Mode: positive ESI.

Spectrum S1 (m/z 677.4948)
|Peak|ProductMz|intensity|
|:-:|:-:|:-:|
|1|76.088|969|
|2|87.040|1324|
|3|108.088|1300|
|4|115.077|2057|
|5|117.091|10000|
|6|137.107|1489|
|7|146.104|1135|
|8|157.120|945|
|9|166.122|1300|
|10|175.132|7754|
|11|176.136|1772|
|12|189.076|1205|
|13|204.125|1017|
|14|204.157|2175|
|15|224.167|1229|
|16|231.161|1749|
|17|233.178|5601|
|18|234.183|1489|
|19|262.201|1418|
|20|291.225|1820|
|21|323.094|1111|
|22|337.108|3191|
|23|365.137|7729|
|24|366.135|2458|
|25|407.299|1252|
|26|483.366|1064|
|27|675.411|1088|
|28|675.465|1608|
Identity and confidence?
Tentative composition C40H69O8+. A better scan would help confirm this. tR 8.0 min.

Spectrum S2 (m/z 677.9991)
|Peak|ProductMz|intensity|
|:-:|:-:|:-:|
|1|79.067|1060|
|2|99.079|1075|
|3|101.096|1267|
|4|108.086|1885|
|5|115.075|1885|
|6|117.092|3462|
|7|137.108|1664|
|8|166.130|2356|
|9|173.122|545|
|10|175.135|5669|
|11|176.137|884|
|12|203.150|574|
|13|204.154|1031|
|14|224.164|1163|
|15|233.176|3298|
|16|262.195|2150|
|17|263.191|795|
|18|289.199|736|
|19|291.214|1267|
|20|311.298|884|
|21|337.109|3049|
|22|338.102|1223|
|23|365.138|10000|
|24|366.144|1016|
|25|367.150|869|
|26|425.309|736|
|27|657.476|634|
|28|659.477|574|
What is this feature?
Fragments with one fitting formula: 117.092 C6H13O2+, 101.096 C6H13O+. tR 8.0 min.

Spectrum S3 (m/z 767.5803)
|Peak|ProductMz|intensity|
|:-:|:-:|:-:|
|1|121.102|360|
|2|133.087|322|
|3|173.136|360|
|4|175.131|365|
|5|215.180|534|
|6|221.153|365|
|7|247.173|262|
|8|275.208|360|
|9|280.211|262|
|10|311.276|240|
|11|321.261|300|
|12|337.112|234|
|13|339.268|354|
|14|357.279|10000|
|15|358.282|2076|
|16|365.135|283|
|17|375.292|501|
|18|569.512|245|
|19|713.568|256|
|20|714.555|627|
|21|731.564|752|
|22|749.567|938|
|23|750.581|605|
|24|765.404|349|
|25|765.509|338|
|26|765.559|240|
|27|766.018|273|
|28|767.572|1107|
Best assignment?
Tentatively CC(CCC(=O)OC(=O)CCC(C)C1CCC2C3C(O)CC4CC(O)CCC4(C)C3CCC12C)C1CCC2C3C(O)CC4CC(O)CCC4(C)C3CCC12C or a related isomer (C48H78O7, [M+H]+). A better scan would help confirm this. tR 8.1 min.

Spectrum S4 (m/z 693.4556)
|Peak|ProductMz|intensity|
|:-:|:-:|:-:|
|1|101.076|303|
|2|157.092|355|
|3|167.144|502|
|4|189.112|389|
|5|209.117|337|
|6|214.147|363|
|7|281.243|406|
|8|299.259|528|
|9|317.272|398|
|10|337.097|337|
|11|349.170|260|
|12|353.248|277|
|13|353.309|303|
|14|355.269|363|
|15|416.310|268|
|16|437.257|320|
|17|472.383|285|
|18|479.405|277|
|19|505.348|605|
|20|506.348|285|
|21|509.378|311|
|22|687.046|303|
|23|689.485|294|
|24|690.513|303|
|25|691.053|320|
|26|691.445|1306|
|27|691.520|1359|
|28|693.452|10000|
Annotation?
Ion formula C37H66NaO10+; adduct and structure open. A better scan would help confirm this. tR 8.1 min.

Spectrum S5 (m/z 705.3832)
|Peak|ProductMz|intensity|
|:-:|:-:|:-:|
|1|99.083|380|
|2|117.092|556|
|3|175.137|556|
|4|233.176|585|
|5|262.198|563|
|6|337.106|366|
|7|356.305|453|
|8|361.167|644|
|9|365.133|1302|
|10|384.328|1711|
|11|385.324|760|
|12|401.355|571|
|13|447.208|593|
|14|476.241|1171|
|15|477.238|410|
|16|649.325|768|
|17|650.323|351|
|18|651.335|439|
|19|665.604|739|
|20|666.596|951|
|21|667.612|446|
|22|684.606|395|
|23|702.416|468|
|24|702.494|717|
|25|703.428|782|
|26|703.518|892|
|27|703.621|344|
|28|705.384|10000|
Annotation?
Tentative composition C36H58NaO12+. A better scan would help confirm this. tR 8.1 min.

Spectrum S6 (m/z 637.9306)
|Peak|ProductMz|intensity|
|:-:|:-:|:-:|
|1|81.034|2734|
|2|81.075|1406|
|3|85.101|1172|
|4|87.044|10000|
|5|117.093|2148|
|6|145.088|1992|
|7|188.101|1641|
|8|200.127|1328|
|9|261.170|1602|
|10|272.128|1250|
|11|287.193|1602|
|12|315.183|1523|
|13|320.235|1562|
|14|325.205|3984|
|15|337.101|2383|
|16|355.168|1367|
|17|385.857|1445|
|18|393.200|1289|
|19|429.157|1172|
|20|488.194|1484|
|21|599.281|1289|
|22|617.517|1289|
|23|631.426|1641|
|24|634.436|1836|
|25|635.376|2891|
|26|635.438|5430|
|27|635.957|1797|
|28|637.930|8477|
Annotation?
Fragments with one fitting formula: 87.044 C4H7O2+, 85.101 C6H13+, 81.034 C5H5O+. tR 8.1 min.

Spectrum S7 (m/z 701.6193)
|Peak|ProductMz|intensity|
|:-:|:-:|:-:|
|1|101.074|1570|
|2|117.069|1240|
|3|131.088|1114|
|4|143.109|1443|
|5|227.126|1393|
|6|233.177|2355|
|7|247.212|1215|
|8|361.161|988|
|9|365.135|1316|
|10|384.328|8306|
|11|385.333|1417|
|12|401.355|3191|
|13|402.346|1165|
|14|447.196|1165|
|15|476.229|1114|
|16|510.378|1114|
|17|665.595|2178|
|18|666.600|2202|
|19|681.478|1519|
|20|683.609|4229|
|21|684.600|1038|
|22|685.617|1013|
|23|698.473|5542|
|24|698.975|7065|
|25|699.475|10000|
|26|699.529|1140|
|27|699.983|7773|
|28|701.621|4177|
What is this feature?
Mass differences fit H2O to 683.609. Tentative composition C44H81N2O4+. tR 8.2 min.

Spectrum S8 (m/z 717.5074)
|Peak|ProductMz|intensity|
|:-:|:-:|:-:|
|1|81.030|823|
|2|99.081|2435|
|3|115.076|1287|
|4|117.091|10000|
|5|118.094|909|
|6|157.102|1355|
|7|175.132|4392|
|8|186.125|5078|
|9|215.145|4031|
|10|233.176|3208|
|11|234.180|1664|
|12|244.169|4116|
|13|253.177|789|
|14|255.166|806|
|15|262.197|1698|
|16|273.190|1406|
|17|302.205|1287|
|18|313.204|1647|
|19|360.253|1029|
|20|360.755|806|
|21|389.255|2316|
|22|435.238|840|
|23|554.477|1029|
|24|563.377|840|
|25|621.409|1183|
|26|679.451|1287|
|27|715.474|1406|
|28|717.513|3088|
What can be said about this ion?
Fragments with one fitting formula: 115.076 C6H11O2+, 99.081 C6H11O+. tR 8.2 min.

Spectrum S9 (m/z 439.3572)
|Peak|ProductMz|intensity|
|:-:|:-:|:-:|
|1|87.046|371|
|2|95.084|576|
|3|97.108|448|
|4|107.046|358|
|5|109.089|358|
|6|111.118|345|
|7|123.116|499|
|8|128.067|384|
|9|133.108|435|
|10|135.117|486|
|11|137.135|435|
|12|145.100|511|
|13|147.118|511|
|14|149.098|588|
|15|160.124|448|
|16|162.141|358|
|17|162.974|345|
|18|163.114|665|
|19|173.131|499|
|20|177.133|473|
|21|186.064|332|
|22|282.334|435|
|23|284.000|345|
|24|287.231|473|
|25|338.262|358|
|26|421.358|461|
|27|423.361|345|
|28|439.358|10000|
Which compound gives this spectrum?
Tentative composition C30H47O2+. tR 8.2 min.

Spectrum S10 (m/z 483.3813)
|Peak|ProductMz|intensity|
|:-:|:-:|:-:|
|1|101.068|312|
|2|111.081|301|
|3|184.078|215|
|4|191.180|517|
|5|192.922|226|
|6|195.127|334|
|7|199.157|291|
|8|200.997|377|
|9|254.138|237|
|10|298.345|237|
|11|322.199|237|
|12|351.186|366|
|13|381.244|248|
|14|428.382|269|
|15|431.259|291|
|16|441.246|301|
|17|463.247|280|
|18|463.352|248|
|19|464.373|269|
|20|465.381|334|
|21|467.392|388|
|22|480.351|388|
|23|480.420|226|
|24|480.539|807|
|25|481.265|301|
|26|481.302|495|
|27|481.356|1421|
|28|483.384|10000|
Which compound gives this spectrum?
Tentative composition C32H51O3+. A better scan would help confirm this. tR 8.2 min.

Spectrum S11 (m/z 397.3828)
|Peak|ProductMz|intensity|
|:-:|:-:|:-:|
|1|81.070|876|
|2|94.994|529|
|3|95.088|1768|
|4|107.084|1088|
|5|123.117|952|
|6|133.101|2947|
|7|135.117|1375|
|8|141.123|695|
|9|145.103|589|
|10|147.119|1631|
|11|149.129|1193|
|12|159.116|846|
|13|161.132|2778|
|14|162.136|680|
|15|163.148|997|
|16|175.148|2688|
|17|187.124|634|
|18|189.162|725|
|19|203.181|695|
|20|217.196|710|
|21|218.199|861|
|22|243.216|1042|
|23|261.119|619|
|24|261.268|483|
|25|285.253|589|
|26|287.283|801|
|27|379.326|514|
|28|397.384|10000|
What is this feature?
Ion formula C29H49+; adduct and structure open. tR 8.3 min.

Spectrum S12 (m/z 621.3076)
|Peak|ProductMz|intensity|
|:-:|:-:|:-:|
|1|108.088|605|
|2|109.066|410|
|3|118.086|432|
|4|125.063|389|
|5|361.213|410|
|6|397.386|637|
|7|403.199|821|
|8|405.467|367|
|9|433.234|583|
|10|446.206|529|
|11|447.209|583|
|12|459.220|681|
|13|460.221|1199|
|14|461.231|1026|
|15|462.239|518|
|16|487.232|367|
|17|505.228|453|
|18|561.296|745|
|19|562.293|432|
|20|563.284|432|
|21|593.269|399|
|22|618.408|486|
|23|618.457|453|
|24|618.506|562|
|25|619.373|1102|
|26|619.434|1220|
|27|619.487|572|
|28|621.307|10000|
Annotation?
Tentative composition C37H41N4O5+. A better scan would help confirm this. tR 8.3 min.

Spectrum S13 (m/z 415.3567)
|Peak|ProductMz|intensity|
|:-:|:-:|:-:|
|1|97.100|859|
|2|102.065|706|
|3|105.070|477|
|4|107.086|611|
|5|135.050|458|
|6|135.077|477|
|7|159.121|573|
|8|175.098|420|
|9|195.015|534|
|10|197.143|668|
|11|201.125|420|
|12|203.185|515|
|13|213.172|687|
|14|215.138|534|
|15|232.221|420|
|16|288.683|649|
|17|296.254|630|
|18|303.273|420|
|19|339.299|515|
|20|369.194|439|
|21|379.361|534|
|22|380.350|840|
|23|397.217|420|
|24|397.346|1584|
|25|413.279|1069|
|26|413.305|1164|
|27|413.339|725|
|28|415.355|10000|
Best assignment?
Mass differences fit H2O to 397.346. Tentative composition C28H47O2+. tR 8.3 min.

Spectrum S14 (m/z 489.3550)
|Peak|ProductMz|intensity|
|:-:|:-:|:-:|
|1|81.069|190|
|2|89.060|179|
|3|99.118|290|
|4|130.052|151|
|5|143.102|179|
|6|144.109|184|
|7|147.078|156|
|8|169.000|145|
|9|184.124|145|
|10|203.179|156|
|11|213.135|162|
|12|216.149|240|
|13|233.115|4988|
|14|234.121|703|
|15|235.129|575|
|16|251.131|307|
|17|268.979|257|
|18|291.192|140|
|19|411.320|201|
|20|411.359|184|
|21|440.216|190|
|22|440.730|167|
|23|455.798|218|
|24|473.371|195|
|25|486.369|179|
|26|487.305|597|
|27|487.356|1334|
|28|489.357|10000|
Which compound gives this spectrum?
Tentative composition C30H49O5+. A better scan would help confirm this. tR 8.3 min.

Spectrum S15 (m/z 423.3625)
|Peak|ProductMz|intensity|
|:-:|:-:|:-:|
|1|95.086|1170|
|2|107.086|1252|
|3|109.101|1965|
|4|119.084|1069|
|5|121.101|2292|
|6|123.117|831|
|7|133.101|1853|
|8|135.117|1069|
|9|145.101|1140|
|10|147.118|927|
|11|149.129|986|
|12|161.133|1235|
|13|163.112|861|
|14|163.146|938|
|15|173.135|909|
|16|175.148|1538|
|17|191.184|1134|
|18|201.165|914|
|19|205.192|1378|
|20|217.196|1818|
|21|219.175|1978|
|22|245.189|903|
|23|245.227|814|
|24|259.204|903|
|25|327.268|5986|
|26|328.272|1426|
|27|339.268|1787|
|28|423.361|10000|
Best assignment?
Likely formula C30H46O ([M+H]+, ion C30H47O+). tR 8.3 min.

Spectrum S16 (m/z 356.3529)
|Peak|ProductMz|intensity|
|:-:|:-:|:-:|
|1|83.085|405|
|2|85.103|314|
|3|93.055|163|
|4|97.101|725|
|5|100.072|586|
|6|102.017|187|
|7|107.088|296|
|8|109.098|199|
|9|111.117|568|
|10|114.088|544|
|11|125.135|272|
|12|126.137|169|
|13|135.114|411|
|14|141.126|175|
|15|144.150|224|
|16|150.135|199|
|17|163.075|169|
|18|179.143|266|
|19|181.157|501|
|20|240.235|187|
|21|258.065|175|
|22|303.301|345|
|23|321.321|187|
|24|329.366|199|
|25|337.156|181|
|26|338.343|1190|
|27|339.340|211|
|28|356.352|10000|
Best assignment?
Mass differences fit H2O to 338.343. Ion formula C22H46NO2+; adduct and structure open. tR 8.4 min.

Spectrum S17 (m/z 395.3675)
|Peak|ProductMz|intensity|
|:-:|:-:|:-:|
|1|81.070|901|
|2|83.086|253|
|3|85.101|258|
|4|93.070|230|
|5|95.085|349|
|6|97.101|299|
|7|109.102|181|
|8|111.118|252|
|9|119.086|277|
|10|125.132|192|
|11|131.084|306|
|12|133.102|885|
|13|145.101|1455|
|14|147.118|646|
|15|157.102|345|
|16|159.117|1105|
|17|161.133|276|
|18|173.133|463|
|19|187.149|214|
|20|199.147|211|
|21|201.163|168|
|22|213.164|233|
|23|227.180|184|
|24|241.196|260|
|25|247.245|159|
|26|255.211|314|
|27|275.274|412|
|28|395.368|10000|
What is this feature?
Tentative composition C29H47+. tR 8.4 min.
Ranked candidates: 0.19 Ikshusterol, CCC(CCC(C)C1CCC2C3C(O)C=C4CC(O)CCC4(C)C3CCC12C)C(C)C as [M+H-2H2O]+ | 0.04 Stigmast-4-ene-3,6-diol, CCC(CCC(C)C1CCC2C3CC(O)C4=CC(O)CCC4(C)C3CCC12C)C(C)C as [M+H-2H2O]+ | 0.04 CCC(CCC(C)C1CCC2C3C=CC4=CC=CCC4(C)C3CCC12C)C(C)C as [M+H]+ | 0.73 not listed

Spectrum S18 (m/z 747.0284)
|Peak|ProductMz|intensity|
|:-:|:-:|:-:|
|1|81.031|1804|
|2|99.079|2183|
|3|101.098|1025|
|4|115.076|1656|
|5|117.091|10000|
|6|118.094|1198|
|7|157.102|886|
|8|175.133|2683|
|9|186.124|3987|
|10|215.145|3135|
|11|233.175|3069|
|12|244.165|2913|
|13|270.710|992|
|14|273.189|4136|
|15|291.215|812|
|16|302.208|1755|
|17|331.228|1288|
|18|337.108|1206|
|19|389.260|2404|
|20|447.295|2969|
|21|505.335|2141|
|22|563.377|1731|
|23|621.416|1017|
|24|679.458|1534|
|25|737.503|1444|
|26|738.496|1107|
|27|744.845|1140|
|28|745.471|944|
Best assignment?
Fragments with one fitting formula: 157.102 C12H13+. tR 8.4 min.

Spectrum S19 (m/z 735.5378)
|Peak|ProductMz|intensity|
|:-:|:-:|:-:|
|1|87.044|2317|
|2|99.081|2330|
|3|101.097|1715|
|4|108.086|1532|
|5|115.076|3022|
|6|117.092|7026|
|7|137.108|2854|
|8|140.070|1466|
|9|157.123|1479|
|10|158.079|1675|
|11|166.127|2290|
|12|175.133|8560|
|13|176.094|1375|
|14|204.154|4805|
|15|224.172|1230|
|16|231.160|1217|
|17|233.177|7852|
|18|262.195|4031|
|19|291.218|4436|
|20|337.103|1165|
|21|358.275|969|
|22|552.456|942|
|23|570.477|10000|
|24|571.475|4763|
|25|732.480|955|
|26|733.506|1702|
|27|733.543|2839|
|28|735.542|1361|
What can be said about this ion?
Fragments with one fitting formula: 157.123 C9H17O2+, 137.108 C8H13N2+, 115.076 C6H11O2+, 101.097 C6H13O+, 99.081 C6H11O+, 87.044 C4H7O2+. tR 8.4 min.

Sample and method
Organism or sample type: Homo sapiens
MS platform: maXis
Material: feces
Project: Danone fermentation study
Keywords: fecal, fermentation, fermented foods
